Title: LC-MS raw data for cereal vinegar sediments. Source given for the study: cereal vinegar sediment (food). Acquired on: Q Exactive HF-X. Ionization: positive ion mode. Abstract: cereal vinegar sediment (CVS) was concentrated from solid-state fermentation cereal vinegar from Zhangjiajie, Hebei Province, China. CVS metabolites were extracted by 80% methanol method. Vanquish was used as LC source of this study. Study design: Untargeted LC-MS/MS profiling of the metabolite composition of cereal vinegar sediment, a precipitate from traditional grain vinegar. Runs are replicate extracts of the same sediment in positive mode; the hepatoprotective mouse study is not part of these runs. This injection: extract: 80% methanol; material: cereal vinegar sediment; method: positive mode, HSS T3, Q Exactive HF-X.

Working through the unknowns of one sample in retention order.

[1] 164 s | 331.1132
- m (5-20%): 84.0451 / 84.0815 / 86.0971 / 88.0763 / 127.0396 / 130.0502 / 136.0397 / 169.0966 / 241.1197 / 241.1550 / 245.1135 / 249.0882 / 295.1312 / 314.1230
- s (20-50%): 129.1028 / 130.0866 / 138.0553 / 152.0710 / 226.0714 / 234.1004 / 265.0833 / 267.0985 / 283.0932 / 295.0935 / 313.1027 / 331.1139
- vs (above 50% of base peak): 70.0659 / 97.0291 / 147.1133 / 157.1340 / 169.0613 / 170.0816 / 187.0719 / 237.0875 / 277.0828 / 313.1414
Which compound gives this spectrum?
Neutral losses: 2 H2O to 295.0935, 3 H2O to 277.0828, CH2O2 + H2O to 267.0985, C6H10O5 to 169.0613. Small ions: 170.0816 C8H12NO3+, 169.0613 C7H9N2O3+, 157.1340 C8H17N2O+, 152.0710 C8H10NO2+, 147.1133 C6H15N2O2+, 138.0553 C7H8NO2+, 130.0866 C6H12NO2+, 130.0502 C5H8NO3+, 129.1028 C6H13N2O+, 127.0396 C6H7O3+, 97.0291 C5H5O2+, 88.0763 C4H10NO+, 86.0971 C5H12N+, 84.0815 C5H10N+, 84.0451 C4H6NO+, 70.0659 C4H8N+.

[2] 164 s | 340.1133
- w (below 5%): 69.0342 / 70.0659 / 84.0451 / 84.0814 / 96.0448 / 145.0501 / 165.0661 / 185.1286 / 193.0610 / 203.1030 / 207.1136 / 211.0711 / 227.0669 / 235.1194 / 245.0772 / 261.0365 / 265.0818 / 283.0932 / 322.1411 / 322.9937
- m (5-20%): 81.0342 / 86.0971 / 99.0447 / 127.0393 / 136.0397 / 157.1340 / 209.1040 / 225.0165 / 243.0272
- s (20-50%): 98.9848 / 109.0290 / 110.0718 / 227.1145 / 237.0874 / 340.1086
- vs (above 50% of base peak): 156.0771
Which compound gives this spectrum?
Small ions: 157.1340 C8H17N2O+, 156.0771 C6H10N3O2+, 127.0393 C6H7O3+, 110.0718 C5H8N3+, 109.0290 C6H5O2+, 99.0447 C5H7O2+, 86.0971 C5H12N+, 81.0342 C5H5O+.

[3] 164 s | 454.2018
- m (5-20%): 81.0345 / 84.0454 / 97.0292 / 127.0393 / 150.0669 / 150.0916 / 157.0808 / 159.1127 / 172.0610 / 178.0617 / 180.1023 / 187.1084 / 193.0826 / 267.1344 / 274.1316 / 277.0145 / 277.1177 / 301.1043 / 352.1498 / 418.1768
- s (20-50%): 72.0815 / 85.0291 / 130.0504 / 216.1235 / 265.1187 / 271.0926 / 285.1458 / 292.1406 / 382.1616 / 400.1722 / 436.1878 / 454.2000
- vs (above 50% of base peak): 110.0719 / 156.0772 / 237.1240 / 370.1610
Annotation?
Ion formula probably C17H32N3O11+. (p = 0.53).
Peaks: 72.0815 = C4H10N+; 81.0345 = C5H5O+; 84.0454 = C4H6NO+; 85.0291 = C4H5O2+; 97.0292 = C5H5O2+; 110.0719 = C5H8N3+; 127.0393 = C6H7O3+; 130.0504 = C5H8NO3+; 150.0669 = C7H8N3O+; 150.0916 = C9H12NO+; 156.0772 = C6H10N3O2+; 159.1127 = C7H15N2O2+; 172.0610 = C7H10NO4+; 178.0617 = C8H8N3O2+; 180.1023 = C10H14NO2+; 187.1084 = C8H15N2O3+; 193.0826 = C6H13N2O5+; 216.1235 = C10H18NO4+; 237.1240 = C12H17N2O3+; 274.1316 = C15H18N2O3+•; 285.1458 = C13H21N2O5+; 292.1406 = C12H22NO7+; 382.1616 = C17H24N3O7+; 400.1722 = C17H26N3O8+; 454.2000 = precursor

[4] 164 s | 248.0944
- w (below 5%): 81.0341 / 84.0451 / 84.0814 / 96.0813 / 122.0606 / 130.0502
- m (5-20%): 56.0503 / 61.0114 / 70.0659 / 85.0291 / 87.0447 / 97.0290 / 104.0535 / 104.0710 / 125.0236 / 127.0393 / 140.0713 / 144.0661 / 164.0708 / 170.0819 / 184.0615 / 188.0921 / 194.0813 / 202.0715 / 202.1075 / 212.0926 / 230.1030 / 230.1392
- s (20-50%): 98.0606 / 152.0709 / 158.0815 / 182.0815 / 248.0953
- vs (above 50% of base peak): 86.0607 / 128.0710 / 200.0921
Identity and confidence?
Candidate ion formulas, none certain: C10H18NO4S+, score 0.55. Top candidate: [M+H]+ of C10H17NO4S. Under C10H18NO4S+: fragment formulas: 212.0926 C10H14NO4+, 202.1075 C9H16NO4+, 200.0921 C9H14NO4+, 194.0813 C10H12NO3+, 188.0921 C8H14NO4+, 184.0615 C8H10NO4+, 182.0815 C9H12NO3+, 170.0819 C8H12NO3+, 164.0708 C9H10NO2+, 158.0815 C7H12NO3+, 152.0709 C8H10NO2+, 144.0661 C6H10NO3+, 140.0713 C7H10NO2+, 130.0502 C5H8NO3+, 128.0710 C6H10NO2+, 127.0393 C6H7O3+, 125.0236 C6H5O3+, 122.0606 C7H8NO+, 104.0710 C4H10NO2+, 104.0535 C4H10NS+, 98.0606 C5H8NO+, 97.0290 C5H5O2+, 96.0813 C6H10N+, 87.0447 C4H7O2+, 86.0607 C4H8NO+, 85.0291 C4H5O2+, 84.0814 C5H10N+, 84.0451 C4H6NO+, 81.0341 C5H5O+, 70.0659 C4H8N+, 61.0114 C2H5S+, 56.0503 C3H6N+. Neutral losses: CH4S to 200.0921.

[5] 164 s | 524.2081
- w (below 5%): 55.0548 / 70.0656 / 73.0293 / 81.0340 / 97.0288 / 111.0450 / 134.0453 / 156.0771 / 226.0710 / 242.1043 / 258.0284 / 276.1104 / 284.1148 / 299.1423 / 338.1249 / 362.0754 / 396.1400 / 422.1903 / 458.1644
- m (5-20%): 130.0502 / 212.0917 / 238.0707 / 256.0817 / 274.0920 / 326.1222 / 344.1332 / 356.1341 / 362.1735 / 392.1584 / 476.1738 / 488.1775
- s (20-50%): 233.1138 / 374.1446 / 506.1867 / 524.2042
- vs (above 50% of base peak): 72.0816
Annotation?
Small ions: 130.0502 C5H8NO3+, 72.0816 C4H10N+.

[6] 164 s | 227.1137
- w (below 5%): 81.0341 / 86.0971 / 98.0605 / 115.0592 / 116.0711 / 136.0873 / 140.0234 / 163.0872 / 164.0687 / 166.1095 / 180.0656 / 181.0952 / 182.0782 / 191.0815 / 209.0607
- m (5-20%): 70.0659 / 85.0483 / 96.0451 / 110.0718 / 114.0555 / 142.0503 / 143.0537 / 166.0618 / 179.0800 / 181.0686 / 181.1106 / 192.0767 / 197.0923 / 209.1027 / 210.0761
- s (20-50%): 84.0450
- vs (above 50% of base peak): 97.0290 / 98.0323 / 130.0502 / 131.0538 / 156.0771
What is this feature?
[M+H]+ of C9H14N4O3; a weak lead is Alanylhistidine, CC(N)C(=O)NC(Cc1cnc[nH]1)C(=O)O or something close to it. Likely class: Carboxylic acids and derivatives. (p = 0.50).
Peaks: 70.0659 = C4H8N+; 81.0341 = C5H5O+; 84.0450 = C4H6NO+; 96.0451 = C5H6NO+; 97.0290 = C5H5O2+; 110.0718 = C5H8N3+; 114.0555 = C5H8NO2+; 130.0502 = C5H8NO3+; 142.0503 = C6H8NO3+; 156.0771 = C6H10N3O2+; 166.0618 = C7H8N3O2+; 192.0767 = C9H10N3O2+
Ranked candidates for C9H14N4O3 [M+H]+: Alanylhistidine, CC(N)C(=O)NC(Cc1cnc[nH]1)C(=O)O (0.16); none of these (0.84)

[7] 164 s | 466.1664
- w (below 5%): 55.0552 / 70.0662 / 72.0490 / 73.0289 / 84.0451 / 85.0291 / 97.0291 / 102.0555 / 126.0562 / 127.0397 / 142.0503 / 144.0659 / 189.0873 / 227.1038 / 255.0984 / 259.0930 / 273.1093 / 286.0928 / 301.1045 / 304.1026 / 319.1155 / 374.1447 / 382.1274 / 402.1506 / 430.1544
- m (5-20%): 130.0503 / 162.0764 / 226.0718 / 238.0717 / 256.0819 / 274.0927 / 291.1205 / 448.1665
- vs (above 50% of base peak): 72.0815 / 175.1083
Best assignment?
Candidate ion formulas, none certain: C17H28N3O12+, score 0.74. Top candidate: [M+H]+ of C17H27N3O12. Under C17H28N3O12+: main product ions: 291.1205 C11H19N2O7+, 274.0927 C11H16NO7+, 256.0819 C11H14NO6+, 238.0717 C11H12NO5+, 226.0718 C10H12NO5+, 175.1083 C7H15N2O3+, 162.0764 C6H12NO4+, 130.0503 C5H8NO3+, 97.0291 C5H5O2+, 72.0815 C4H10N+.

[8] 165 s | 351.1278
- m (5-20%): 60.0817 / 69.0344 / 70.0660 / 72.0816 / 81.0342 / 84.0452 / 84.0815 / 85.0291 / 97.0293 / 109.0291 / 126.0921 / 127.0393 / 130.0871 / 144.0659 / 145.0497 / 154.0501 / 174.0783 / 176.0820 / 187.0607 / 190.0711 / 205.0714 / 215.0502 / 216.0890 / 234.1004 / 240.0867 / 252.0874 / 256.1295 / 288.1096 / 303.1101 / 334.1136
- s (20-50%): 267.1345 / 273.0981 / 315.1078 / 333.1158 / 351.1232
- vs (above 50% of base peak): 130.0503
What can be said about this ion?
Neutral losses: 2 H2O to 315.1078, C6H10O4 to 205.0714. Small ions: 174.0783 C8H8N5+, 154.0501 C7H8NO3+, 144.0659 C6H10NO3+, 130.0871 C6H12NO2+, 130.0503 C5H8NO3+, 127.0393 C6H7O3+, 126.0921 C7H12NO+, 109.0291 C6H5O2+, 97.0293 C5H5O2+, 85.0291 C4H5O2+, 84.0815 C5H10N+, 84.0452 C4H6NO+, 81.0342 C5H5O+, 72.0816 C4H10N+, 70.0660 C4H8N+, 69.0344 C4H5O+.

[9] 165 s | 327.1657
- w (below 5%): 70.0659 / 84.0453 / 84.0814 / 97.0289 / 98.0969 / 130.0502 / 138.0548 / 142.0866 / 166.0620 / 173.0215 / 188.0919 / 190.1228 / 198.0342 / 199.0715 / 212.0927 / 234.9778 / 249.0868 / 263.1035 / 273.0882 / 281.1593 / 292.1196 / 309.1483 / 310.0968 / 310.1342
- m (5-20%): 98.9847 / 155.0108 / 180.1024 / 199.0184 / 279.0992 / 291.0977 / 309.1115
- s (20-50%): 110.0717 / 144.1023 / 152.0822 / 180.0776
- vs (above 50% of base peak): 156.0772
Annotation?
Ion formula probably C14H23N4O5+. (p = 0.56).
Peaks: 110.0717 = C5H8N3+; 144.1023 = C7H14NO2+; 152.0822 = C7H10N3O+; 156.0772 = C6H10N3O2+; 180.0776 = C8H10N3O2+; 180.1024 = C10H14NO2+

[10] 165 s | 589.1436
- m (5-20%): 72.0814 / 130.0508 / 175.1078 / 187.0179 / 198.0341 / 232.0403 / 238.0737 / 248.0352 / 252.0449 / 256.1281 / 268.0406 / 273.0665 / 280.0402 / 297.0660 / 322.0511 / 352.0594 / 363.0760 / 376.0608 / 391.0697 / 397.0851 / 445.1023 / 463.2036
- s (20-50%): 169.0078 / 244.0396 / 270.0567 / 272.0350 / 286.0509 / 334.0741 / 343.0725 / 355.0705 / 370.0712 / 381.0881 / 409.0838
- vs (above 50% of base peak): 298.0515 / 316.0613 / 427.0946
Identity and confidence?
Neutral losses: C6H10O5 to 427.0946, C6H12O6 to 409.0838. Small ions: 130.0508 C5H8NO3+, 72.0814 C4H10N+.

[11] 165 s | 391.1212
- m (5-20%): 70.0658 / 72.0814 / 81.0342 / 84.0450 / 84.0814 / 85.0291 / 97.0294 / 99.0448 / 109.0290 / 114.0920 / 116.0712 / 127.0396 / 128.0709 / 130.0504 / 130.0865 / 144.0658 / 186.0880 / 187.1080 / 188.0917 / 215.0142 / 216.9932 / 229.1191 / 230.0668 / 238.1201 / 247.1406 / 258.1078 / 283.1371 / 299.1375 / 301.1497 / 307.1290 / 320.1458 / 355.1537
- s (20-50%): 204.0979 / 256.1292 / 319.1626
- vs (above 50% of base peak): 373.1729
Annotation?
Small ions: 144.0658 C6H10NO3+, 130.0865 C6H12NO2+, 130.0504 C5H8NO3+, 128.0709 C6H10NO2+, 127.0396 C6H7O3+, 116.0712 C5H10NO2+, 114.0920 C6H12NO+, 109.0290 C6H5O2+, 99.0448 C5H7O2+, 97.0294 C5H5O2+, 85.0291 C4H5O2+, 84.0814 C5H10N+, 84.0450 C4H6NO+, 81.0342 C5H5O+, 72.0814 C4H10N+, 70.0658 C4H8N+.

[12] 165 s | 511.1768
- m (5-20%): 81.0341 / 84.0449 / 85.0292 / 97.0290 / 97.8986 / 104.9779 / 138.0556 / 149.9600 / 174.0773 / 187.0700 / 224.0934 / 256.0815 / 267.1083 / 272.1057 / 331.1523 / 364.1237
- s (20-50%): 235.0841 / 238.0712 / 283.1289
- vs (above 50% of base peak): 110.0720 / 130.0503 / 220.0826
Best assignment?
Small ions: 138.0556 C7H8NO2+, 130.0503 C5H8NO3+, 110.0720 C5H8N3+, 97.0290 C5H5O2+, 85.0292 C4H5O2+, 84.0449 C4H6NO+, 81.0341 C5H5O+.

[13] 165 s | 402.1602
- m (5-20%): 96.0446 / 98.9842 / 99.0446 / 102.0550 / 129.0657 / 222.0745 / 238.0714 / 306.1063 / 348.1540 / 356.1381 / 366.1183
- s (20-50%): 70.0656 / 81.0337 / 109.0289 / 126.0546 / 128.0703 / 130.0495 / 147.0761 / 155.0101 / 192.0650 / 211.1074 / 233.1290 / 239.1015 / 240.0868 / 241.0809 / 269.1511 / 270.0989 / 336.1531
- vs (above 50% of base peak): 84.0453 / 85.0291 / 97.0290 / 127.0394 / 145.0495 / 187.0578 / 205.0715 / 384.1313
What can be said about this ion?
Composition C14H28NO12+; not identified further. (p = 0.93).
Peaks: 81.0337 = C5H5O+; 85.0291 = C4H5O2+; 97.0290 = C5H5O2+; 99.0446 = C5H7O2+; 109.0289 = C6H5O2+; 127.0394 = C6H7O3+; 145.0495 = C6H9O4+; 205.0715 = C8H13O6+; 238.0714 = C11H12NO5+; 240.0868 = C11H14NO5+; 270.0989 = C12H16NO6+; 366.1183 = C14H22O11+•

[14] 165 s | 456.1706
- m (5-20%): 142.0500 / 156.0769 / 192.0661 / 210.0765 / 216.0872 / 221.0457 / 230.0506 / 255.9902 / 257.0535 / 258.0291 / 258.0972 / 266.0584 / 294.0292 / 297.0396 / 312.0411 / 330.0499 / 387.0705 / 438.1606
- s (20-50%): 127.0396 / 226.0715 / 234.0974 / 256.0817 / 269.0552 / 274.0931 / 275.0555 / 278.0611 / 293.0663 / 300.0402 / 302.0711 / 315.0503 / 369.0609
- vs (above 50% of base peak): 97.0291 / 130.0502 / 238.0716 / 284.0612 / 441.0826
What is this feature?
Composition C17H30NO13+; not identified further.

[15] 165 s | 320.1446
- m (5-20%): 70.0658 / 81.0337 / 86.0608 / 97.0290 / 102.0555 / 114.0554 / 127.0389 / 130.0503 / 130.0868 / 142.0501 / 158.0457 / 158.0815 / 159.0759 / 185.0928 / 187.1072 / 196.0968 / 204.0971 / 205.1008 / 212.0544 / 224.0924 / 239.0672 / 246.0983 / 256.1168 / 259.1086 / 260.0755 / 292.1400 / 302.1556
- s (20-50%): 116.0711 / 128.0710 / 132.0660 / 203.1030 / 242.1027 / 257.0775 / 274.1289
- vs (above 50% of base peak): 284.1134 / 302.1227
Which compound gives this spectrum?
Small ions: 158.0815 C7H12NO3+, 158.0457 C6H8NO4+, 142.0501 C6H8NO3+, 132.0660 C5H10NO3+, 130.0868 C6H12NO2+, 130.0503 C5H8NO3+, 128.0710 C6H10NO2+, 116.0711 C5H10NO2+, 114.0554 C5H8NO2+, 102.0555 C4H8NO2+, 97.0290 C5H5O2+, 86.0608 C4H8NO+, 81.0337 C5H5O+, 70.0658 C4H8N+.
